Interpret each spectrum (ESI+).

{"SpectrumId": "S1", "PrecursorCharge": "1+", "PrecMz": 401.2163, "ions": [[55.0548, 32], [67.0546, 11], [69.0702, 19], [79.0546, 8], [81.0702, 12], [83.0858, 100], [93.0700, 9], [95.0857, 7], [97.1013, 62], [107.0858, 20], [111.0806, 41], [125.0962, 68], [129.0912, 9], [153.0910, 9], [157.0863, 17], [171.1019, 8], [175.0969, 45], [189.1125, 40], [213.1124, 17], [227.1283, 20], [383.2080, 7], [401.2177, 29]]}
Tentative composition C20H33O8+. Observed at 5.3 min.
Peak assignments: 55.0548 C4H7+; 67.0546 C5H7+; 69.0702 C5H9+; 79.0546 C6H7+; 81.0702 C6H9+; 83.0858 C6H11+; 93.0700 C7H9+; 95.0857 C7H11+; 97.1013 C7H13+; 107.0858 C8H11+; 111.0806 C7H11O+; 125.0962 C8H13O+; 129.0912 C7H13O2+; 153.0910 C9H13O2+; 157.0863 C8H13O3+; 171.1019 C9H15O3+; 175.0969 C8H15O4+; 189.1125 C9H17O4+; 213.1124 C11H17O4+; 227.1283 C12H19O4+; 383.2080 C20H31O7+ loss of H2O; 401.2177 C20H33O8+ (precursor)

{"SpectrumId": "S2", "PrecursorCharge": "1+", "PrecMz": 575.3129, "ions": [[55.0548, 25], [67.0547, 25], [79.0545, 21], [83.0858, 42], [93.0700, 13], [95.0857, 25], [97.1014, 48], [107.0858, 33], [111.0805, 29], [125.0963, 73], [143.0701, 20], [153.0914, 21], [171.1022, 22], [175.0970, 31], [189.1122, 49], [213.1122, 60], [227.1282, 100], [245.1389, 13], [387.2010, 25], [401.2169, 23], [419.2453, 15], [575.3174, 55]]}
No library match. Formula: undetermined. By mass alone: 171.1022 C9H15O3+, 125.0963 C8H13O+, 111.0805 C7H11O+, 107.0858 C8H11+, 97.1014 C7H13+, 95.0857 C7H11+, 93.0700 C7H9+, 83.0858 C6H11+, 79.0545 C6H7+, 67.0547 C5H7+, 55.0548 C4H7+. Observed at 5.2 min.

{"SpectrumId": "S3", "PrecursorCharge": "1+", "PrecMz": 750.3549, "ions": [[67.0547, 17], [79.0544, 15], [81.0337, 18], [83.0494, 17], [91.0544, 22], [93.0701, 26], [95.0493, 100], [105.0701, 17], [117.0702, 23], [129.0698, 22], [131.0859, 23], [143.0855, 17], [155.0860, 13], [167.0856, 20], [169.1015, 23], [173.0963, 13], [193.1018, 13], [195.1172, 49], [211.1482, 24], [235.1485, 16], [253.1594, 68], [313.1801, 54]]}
C34H56NO17+; most likely C34H52O17 as [M+NH4]+. No structure assigned. Observed at 5.2 min.
Peak assignments: 67.0547 C5H7+; 79.0544 C6H7+; 81.0337 C5H5O+; 83.0494 C5H7O+; 91.0544 C7H7+; 93.0701 C7H9+; 95.0493 C6H7O+; 105.0701 C8H9+; 117.0702 C9H9+; 129.0698 C10H9+; 131.0859 C10H11+; 143.0855 C11H11+; 155.0860 C12H11+; 167.0856 C13H11+; 169.1015 C13H13+; 173.0963 C12H13O+; 193.1018 C15H13+; 195.1172 C15H15+; 211.1482 C16H19+; 235.1485 C18H19+; 253.1594 C18H21O+; 313.1801 C20H25O3+

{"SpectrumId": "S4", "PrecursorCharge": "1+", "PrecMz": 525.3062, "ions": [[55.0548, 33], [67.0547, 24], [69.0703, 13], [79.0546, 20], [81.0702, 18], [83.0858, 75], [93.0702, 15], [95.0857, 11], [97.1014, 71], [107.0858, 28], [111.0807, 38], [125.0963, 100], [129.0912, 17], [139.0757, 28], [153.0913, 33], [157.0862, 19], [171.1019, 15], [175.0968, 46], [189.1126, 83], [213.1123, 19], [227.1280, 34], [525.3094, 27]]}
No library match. Candidate ion formulas, none certain: C28H45O9+, score 0.85. Assuming C28H45O9+: fragments: 227.1280 C12H19O4+, 213.1123 C11H17O4+, 189.1126 C9H17O4+, 175.0968 C8H15O4+, 171.1019 C9H15O3+, 157.0862 C8H13O3+, 153.0913 C9H13O2+, 139.0757 C8H11O2+, 129.0912 C7H13O2+, 125.0963 C8H13O+, 111.0807 C7H11O+, 107.0858 C8H11+, 97.1014 C7H13+, 95.0857 C7H11+, 93.0702 C7H9+, 83.0858 C6H11+, 81.0702 C6H9+, 79.0546 C6H7+, 69.0703 C5H9+, 67.0547 C5H7+, 55.0548 C4H7+. Observed at 5.3 min.

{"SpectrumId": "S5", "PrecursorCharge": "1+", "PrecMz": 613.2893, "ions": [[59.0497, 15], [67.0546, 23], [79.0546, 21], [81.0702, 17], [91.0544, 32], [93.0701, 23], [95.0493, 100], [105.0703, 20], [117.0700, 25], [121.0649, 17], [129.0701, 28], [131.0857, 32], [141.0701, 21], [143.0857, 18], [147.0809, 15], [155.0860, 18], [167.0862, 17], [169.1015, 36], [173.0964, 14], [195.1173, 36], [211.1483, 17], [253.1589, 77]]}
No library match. Formula: undetermined. By mass alone: 169.1015 C13H13+, 155.0860 C12H11+, 143.0857 C11H11+, 141.0701 C11H9+, 131.0857 C10H11+, 129.0701 C10H9+, 121.0649 C8H9O+, 117.0700 C9H9+, 105.0703 C8H9+, 95.0493 C6H7O+, 93.0701 C7H9+, 91.0544 C7H7+, 81.0702 C6H9+, 79.0546 C6H7+, 67.0546 C5H7+, 59.0497 C3H7O+. Observed at 5.2 min.

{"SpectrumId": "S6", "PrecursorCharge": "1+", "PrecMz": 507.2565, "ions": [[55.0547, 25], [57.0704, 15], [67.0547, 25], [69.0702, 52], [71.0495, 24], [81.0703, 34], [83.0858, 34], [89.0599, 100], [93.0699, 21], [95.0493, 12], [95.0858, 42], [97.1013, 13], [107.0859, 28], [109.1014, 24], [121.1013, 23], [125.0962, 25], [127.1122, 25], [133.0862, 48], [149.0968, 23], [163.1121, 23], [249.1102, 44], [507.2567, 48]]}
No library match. Candidate ion formulas, none certain: C25H40NaO9+, score 0.29. By mass alone: 163.1121 C11H15O+, 149.0968 C10H13O+, 133.0862 C6H13O3+, 127.1122 C8H15O+, 125.0962 C8H13O+, 121.1013 C9H13+, 109.1014 C8H13+, 107.0859 C8H11+, 97.1013 C7H13+, 95.0858 C7H11+, 95.0493 C6H7O+, 93.0699 C7H9+, 89.0599 C4H9O2+, 83.0858 C6H11+, 81.0703 C6H9+, 71.0495 C4H7O+, 69.0702 C5H9+, 67.0547 C5H7+, 57.0704 C4H9+, 55.0547 C4H7+. Observed at 5.2 min.

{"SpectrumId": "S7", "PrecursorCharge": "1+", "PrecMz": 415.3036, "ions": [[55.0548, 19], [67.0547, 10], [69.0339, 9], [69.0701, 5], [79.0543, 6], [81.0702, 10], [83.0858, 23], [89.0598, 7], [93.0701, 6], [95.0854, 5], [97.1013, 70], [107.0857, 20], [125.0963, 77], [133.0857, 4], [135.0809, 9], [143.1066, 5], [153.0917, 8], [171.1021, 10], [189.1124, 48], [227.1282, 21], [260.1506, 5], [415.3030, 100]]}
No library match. Formula: undetermined. By mass alone: 171.1021 C9H15O3+, 153.0917 C9H13O2+, 135.0809 C9H11O+, 125.0963 C8H13O+, 107.0857 C8H11+, 97.1013 C7H13+, 95.0854 C7H11+, 93.0701 C7H9+, 89.0598 C4H9O2+, 83.0858 C6H11+, 81.0702 C6H9+, 79.0543 C6H7+, 69.0701 C5H9+, 69.0339 C4H5O+, 67.0547 C5H7+, 55.0548 C4H7+. Observed at 5.3 min.

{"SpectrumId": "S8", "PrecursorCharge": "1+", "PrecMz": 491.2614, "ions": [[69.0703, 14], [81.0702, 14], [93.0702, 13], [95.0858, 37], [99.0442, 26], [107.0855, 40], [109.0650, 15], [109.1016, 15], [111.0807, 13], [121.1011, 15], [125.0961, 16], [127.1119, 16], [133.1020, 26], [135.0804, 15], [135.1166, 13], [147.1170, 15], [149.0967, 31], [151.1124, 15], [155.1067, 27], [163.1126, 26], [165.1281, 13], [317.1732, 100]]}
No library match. Candidate ion formulas, none certain: C25H40NaO8+, score 0.25. By mass alone: 165.1281 C11H17O+, 163.1126 C11H15O+, 155.1067 C9H15O2+, 151.1124 C10H15O+, 149.0967 C10H13O+, 147.1170 C11H15+, 135.1166 C10H15+, 135.0804 C9H11O+, 133.1020 C10H13+, 127.1119 C8H15O+, 125.0961 C8H13O+, 121.1011 C9H13+, 111.0807 C7H11O+, 109.1016 C8H13+, 109.0650 C7H9O+, 107.0855 C8H11+, 99.0442 C5H7O2+, 95.0858 C7H11+, 93.0702 C7H9+, 81.0702 C6H9+, 69.0703 C5H9+. Observed at 5.2 min.

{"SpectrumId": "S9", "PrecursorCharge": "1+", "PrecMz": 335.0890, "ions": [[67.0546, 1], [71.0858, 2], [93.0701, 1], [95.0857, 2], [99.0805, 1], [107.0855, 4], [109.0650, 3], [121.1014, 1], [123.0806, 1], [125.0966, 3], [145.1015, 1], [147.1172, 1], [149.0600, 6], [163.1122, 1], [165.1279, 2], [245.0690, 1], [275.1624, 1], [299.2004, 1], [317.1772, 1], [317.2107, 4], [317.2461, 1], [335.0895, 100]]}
Tentative composition C15H20KO6+. Another ion of the same compound would help confirm this. Observed at 5.3 min.
Peak assignments: 67.0546 C5H7+; 71.0858 C5H11+; 93.0701 C7H9+; 95.0857 C7H11+; 99.0805 C6H11O+; 107.0855 C8H11+; 109.0650 C7H9O+; 121.1014 C9H13+; 123.0806 C8H11O+; 125.0966 C8H13O+; 145.1015 C11H13+; 147.1172 C11H15+; 149.0600 C9H9O2+; 163.1122 C11H15O+; 165.1279 C11H17O+; 335.0895 C15H20KO6+ (precursor)

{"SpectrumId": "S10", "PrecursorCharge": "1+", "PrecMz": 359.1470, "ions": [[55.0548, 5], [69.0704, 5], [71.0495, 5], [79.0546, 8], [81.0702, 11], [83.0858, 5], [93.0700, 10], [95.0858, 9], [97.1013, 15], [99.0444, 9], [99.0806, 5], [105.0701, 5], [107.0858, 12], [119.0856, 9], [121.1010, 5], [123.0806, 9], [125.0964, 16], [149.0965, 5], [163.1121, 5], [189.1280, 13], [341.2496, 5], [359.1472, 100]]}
Tentative composition C18H24NaO6+. A better scan would help confirm this. Observed at 5.2 min.
Peak assignments: 55.0548 C4H7+; 69.0704 C5H9+; 71.0495 C4H7O+; 79.0546 C6H7+; 81.0702 C6H9+; 83.0858 C6H11+; 93.0700 C7H9+; 95.0858 C7H11+; 97.1013 C7H13+; 99.0444 C5H7O2+; 99.0806 C6H11O+; 105.0701 C8H9+; 107.0858 C8H11+; 119.0856 C9H11+; 121.1010 C9H13+; 123.0806 C8H11O+; 125.0964 C8H13O+; 149.0965 C10H13O+; 163.1121 C11H15O+; 189.1280 C13H17O+; 359.1472 C18H24NaO6+ (precursor)

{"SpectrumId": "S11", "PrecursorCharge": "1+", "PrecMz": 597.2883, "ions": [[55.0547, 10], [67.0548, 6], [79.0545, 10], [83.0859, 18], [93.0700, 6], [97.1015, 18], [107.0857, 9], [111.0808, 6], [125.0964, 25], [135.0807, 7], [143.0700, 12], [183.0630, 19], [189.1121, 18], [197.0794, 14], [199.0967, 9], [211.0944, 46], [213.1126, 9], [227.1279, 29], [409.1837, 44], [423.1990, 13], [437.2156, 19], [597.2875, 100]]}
Tentative composition C28H46NaO12+. Observed at 5.2 min.
Peak assignments: 55.0547 C4H7+; 67.0548 C5H7+; 79.0545 C6H7+; 83.0859 C6H11+; 93.0700 C7H9+; 97.1015 C7H13+; 107.0857 C8H11+; 111.0808 C7H11O+; 125.0964 C8H13O+; 135.0807 C9H11O+; 143.0700 C7H11O3+; 183.0630 C7H12NaO4+; 189.1121 C9H17O4+; 197.0794 C8H14NaO4+; 199.0967 C10H15O4+; 211.0944 C9H16NaO4+; 213.1126 C11H17O4+; 227.1279 C12H19O4+; 409.1837 C19H30NaO8+; 423.1990 C20H32NaO8+; 437.2156 C21H34NaO8+; 597.2875 C28H46NaO12+ (precursor)

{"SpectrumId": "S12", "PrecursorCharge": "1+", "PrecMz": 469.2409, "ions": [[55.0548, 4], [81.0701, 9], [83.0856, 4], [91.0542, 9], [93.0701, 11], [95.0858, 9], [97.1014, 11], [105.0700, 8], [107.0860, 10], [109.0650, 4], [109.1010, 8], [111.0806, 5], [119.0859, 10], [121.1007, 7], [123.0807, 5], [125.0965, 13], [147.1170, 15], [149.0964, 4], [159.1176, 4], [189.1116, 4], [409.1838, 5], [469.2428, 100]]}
Tentative composition C22H38NaO9+. Observed at 5.2 min.
Peak assignments: 55.0548 C4H7+; 81.0701 C6H9+; 83.0856 C6H11+; 91.0542 C7H7+; 93.0701 C7H9+; 95.0858 C7H11+; 97.1014 C7H13+; 105.0700 C8H9+; 107.0860 C8H11+; 109.0650 C7H9O+; 109.1010 C8H13+; 111.0806 C7H11O+; 119.0859 C9H11+; 121.1007 C9H13+; 123.0807 C8H11O+; 125.0965 C8H13O+; 147.1170 C11H15+; 149.0964 C10H13O+; 159.1176 C12H15+; 189.1116 C9H17O4+; 409.1838 C19H30NaO8+ loss of C3H8O; 469.2428 C22H38NaO9+ (precursor)

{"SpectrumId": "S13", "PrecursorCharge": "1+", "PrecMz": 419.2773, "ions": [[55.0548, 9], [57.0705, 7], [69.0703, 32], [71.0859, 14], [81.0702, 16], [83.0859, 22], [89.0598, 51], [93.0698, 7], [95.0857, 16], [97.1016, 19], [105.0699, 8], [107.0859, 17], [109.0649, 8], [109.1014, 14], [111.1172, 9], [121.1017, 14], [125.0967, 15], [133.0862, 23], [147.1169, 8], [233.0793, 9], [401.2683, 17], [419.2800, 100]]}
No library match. Candidate ion formulas, none certain: C23H40NaO5+, score 0.32. Mass differences fit H2O to 401.2683. By mass alone: 147.1169 C11H15+, 133.0862 C6H13O3+, 125.0967 C8H13O+, 121.1017 C9H13+, 111.1172 C8H15+, 109.1014 C8H13+, 109.0649 C7H9O+, 107.0859 C8H11+, 105.0699 C8H9+, 97.1016 C7H13+, 95.0857 C7H11+, 93.0698 C7H9+, 89.0598 C4H9O2+, 83.0859 C6H11+, 81.0702 C6H9+, 71.0859 C5H11+, 69.0703 C5H9+, 57.0705 C4H9+, 55.0548 C4H7+. Observed at 5.2 min.

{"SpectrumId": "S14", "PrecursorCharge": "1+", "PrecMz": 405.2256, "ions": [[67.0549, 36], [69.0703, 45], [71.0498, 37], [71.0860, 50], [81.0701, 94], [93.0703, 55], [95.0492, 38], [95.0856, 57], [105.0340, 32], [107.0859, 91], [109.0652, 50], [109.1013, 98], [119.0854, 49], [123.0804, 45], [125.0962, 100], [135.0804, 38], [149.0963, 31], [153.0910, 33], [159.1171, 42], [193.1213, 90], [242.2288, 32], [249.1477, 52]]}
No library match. Formula: undetermined. By mass alone: 159.1171 C12H15+, 149.0963 C10H13O+, 125.0962 C8H13O+, 123.0804 C8H11O+, 119.0854 C9H11+, 109.1013 C8H13+, 109.0652 C7H9O+, 107.0859 C8H11+, 95.0856 C7H11+, 95.0492 C6H7O+, 93.0703 C7H9+, 81.0701 C6H9+, 71.0860 C5H11+, 71.0498 C4H7O+, 69.0703 C5H9+, 67.0549 C5H7+. Observed at 5.3 min.

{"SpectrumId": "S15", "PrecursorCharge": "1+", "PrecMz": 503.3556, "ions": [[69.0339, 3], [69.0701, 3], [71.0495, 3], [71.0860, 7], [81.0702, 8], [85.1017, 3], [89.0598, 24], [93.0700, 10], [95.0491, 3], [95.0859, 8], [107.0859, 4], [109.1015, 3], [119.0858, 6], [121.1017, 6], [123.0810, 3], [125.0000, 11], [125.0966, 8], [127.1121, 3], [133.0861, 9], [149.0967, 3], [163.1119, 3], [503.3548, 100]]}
Tentative composition C25H52NaO8+. Another ion of the same compound would help confirm this. Observed at 5.3 min.
Peak assignments: 69.0339 C4H5O+; 69.0701 C5H9+; 71.0495 C4H7O+; 71.0860 C5H11+; 81.0702 C6H9+; 85.1017 C6H13+; 89.0598 C4H9O2+; 93.0700 C7H9+; 95.0491 C6H7O+; 95.0859 C7H11+; 107.0859 C8H11+; 109.1015 C8H13+; 119.0858 C9H11+; 121.1017 C9H13+; 123.0810 C8H11O+; 125.0966 C8H13O+; 127.1121 C8H15O+; 133.0861 C6H13O3+; 149.0967 C10H13O+; 163.1119 C11H15O+; 503.3548 C25H52NaO8+ (precursor)

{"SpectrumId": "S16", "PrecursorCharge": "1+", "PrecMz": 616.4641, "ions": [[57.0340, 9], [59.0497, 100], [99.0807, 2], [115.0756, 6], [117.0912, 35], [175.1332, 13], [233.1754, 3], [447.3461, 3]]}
Likely PPG (10), CC(O)COC(C)COC(C)COC(C)COC(C)COC(C)COC(C)COC(C)COC(C)COC(C)CO (C30H62O11, [M+NH4]+). Class: Organooxygen compounds. Observed at 5.2 min.
Peak assignments: 57.0340 C3H5O+; 59.0497 C3H7O+; 115.0756 C6H11O2+; 117.0912 C6H13O2+; 175.1332 C9H19O3+
Chance of each structure for C30H62O11 [M+NH4]+: 0.81 PPG (10), CC(O)COC(C)COC(C)COC(C)COC(C)COC(C)COC(C)COC(C)COC(C)COC(C)CO; 0.06 CC(O)COC(C)COC(C)COC(C)COC(C)COCC(C)OCC(C)OCC(C)OCC(C)OCC(C)O; 0.13 none of these

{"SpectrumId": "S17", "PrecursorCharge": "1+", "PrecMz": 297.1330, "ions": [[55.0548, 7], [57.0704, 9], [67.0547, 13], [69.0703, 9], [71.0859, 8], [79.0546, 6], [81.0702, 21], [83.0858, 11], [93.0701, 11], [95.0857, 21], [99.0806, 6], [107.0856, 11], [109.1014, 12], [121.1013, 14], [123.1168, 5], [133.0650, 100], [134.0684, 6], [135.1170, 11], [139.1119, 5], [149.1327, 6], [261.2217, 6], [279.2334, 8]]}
C15H21O6+; most likely C15H20O6 as [M+H]+. No structure assigned. Observed at 5.3 min.
Peak assignments: 55.0548 C4H7+; 57.0704 C4H9+; 67.0547 C5H7+; 69.0703 C5H9+; 71.0859 C5H11+; 79.0546 C6H7+; 81.0702 C6H9+; 83.0858 C6H11+; 93.0701 C7H9+; 95.0857 C7H11+; 99.0806 C6H11O+; 107.0856 C8H11+; 109.1014 C8H13+; 121.1013 C9H13+; 123.1168 C9H15+; 133.0650 C9H9O+; 135.1170 C10H15+; 139.1119 C9H15O+; 149.1327 C11H17+

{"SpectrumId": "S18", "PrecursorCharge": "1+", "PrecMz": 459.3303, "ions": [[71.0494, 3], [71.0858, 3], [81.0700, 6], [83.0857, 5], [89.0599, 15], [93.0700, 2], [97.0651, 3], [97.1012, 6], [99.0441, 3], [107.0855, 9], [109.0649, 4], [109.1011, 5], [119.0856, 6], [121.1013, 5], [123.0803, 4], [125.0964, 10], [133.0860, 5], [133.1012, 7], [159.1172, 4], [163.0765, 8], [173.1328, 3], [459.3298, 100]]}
Tentative composition C23H48NaO7+. Another ion of the same compound would help confirm this. Observed at 5.2 min.
Peak assignments: 71.0494 C4H7O+; 71.0858 C5H11+; 81.0700 C6H9+; 83.0857 C6H11+; 89.0599 C4H9O2+; 93.0700 C7H9+; 97.0651 C6H9O+; 97.1012 C7H13+; 99.0441 C5H7O2+; 107.0855 C8H11+; 109.0649 C7H9O+; 109.1011 C8H13+; 119.0856 C9H11+; 121.1013 C9H13+; 123.0803 C8H11O+; 125.0964 C8H13O+; 133.0860 C6H13O3+; 133.1012 C10H13+; 159.1172 C12H15+; 163.0765 C10H11O2+; 173.1328 C13H17+; 459.3298 C23H48NaO7+ (precursor)

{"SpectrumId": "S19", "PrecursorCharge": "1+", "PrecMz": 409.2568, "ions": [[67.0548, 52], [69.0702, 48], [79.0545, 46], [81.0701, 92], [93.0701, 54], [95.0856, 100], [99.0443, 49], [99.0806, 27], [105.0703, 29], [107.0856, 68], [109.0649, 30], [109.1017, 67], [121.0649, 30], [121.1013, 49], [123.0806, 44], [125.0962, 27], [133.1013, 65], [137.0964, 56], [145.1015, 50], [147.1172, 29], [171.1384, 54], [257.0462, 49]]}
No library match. Candidate ion formulas, none certain: C23H37O6+, score 0.27. By mass alone: 171.1384 C10H19O2+, 147.1172 C11H15+, 145.1015 C11H13+, 137.0964 C9H13O+, 133.1013 C10H13+, 125.0962 C8H13O+, 123.0806 C8H11O+, 121.1013 C9H13+, 121.0649 C8H9O+, 109.1017 C8H13+, 109.0649 C7H9O+, 107.0856 C8H11+, 105.0703 C8H9+, 99.0806 C6H11O+, 99.0443 C5H7O2+, 95.0856 C7H11+, 93.0701 C7H9+, 81.0701 C6H9+, 79.0545 C6H7+, 69.0702 C5H9+, 67.0548 C5H7+. Observed at 5.2 min.

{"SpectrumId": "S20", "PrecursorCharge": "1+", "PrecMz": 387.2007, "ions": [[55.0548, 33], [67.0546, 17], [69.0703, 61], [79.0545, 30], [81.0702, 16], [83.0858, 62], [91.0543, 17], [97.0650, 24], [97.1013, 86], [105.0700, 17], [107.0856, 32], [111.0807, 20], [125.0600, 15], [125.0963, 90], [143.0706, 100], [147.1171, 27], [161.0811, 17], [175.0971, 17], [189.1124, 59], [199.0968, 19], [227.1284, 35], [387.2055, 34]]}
C19H31O8+; most likely C19H30O8 as [M+H]+. No structure assigned. Observed at 5.2 min.
Peak assignments: 55.0548 C4H7+; 67.0546 C5H7+; 69.0703 C5H9+; 79.0545 C6H7+; 81.0702 C6H9+; 83.0858 C6H11+; 91.0543 C7H7+; 97.0650 C6H9O+; 97.1013 C7H13+; 105.0700 C8H9+; 107.0856 C8H11+; 111.0807 C7H11O+; 125.0600 C7H9O2+; 125.0963 C8H13O+; 143.0706 C7H11O3+; 147.1171 C11H15+; 161.0811 C7H13O4+; 175.0971 C8H15O4+; 189.1124 C9H17O4+; 199.0968 C10H15O4+; 227.1284 C12H19O4+; 387.2055 C19H31O8+ (precursor)

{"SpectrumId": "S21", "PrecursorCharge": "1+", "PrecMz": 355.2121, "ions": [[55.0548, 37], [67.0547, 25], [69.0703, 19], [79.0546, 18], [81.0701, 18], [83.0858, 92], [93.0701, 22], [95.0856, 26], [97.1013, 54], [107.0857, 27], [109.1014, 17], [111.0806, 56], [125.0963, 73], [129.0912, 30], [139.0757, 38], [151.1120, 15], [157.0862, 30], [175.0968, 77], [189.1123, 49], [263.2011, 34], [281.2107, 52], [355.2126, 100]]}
Tentative composition C19H31O6+. Observed at 5.3 min.
Peak assignments: 55.0548 C4H7+; 67.0547 C5H7+; 69.0703 C5H9+; 79.0546 C6H7+; 81.0701 C6H9+; 83.0858 C6H11+; 93.0701 C7H9+; 95.0856 C7H11+; 97.1013 C7H13+; 107.0857 C8H11+; 109.1014 C8H13+; 111.0806 C7H11O+; 125.0963 C8H13O+; 129.0912 C7H13O2+; 139.0757 C8H11O2+; 151.1120 C10H15O+; 157.0862 C8H13O3+; 175.0968 C8H15O4+; 189.1123 C9H17O4+; 263.2011 C17H27O2+ loss of C2H4O4; 281.2107 C17H29O3+ loss of C2H2O3; 355.2126 C19H31O6+ (precursor)

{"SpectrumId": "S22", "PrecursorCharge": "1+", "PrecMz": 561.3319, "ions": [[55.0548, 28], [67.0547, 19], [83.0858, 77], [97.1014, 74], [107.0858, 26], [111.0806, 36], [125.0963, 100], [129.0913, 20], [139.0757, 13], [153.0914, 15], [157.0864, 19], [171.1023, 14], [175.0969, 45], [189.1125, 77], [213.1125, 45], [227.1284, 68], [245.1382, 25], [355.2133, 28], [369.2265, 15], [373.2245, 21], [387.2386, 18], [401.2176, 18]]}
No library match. Formula: undetermined. By mass alone: 171.1023 C9H15O3+, 157.0864 C8H13O3+, 129.0913 C7H13O2+, 125.0963 C8H13O+, 111.0806 C7H11O+, 107.0858 C8H11+, 97.1014 C7H13+, 83.0858 C6H11+, 67.0547 C5H7+, 55.0548 C4H7+. Observed at 5.3 min.

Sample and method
Organism or sample type: Homo sapiens
Mass spectrometer: Q Exactive
Run details: material: feces; swab type: S2; extract: 90% ethanol; method: C18 RP-UHPLC Q Exactive positive
Data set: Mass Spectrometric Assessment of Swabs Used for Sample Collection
